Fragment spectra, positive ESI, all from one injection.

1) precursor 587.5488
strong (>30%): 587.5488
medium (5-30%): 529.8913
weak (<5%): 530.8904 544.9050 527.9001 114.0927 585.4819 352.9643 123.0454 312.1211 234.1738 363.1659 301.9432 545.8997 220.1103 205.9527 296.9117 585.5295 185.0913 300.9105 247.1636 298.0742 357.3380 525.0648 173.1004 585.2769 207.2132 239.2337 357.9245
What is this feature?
Composition C36H72N2NaO2+; not identified further. This ion alone may not settle the call. Retention 10.4 min.

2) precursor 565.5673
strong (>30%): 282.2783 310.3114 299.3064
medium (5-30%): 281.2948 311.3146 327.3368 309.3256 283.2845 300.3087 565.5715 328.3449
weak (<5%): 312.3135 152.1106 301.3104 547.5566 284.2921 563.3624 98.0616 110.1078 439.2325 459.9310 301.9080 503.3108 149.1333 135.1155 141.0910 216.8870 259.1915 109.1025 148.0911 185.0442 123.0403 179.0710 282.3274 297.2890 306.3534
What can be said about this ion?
Likely N-[2-(hexadecanoylamino)ethyl]octadecanamide, CCCCCCCCCCCCCCCCCC(=O)NCCNC(=O)CCCCCCCCCCCCCCC or a close isomer (C36H72N2O2, [M+H]+). Retention 10.3 min.
Peaks:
  565.5715 precursor
  327.3368 C20H43N2O+
  310.3114 C20H40NO+
  309.3256 C20H41N2+
  299.3064 C18H39N2O+
  282.2783 C18H36NO+
  281.2948 C18H37N2+
Ranked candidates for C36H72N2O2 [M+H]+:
  N-[2-(hexadecanoylamino)ethyl]octadecanamide, CCCCCCCCCCCCCCCCCC(=O)NCCNC(=O)CCCCCCCCCCCCCCC 72%
  none of these 28%

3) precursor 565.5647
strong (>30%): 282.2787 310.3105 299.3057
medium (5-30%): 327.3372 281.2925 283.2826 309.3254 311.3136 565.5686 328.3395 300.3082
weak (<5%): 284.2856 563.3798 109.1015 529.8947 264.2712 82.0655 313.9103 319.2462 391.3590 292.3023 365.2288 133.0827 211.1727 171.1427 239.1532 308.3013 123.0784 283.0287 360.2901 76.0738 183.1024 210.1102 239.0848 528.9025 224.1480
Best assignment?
Likely N-[2-(hexadecanoylamino)ethyl]octadecanamide, CCCCCCCCCCCCCCCCCC(=O)NCCNC(=O)CCCCCCCCCCCCCCC or a close isomer (C36H72N2O2, [M+H]+). Retention 10.3 min.
Peaks:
  565.5686 precursor
  327.3372 C20H43N2O+
  310.3105 C20H40NO+
  309.3254 C20H41N2+
  299.3057 C18H39N2O+
  282.2787 C18H36NO+
Ranked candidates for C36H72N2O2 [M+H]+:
  N-[2-(hexadecanoylamino)ethyl]octadecanamide, CCCCCCCCCCCCCCCCCC(=O)NCCNC(=O)CCCCCCCCCCCCCCC 72%
  none of these 28%

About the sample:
MS platform: impact
Study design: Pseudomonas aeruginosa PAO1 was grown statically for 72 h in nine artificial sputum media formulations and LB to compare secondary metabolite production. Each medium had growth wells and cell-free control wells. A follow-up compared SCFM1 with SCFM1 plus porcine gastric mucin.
Run type: medium control
Time: 72 h
Medium: Winstanley artificial sputum medium
Setting: static 24-well plate, 37 C
Dataset: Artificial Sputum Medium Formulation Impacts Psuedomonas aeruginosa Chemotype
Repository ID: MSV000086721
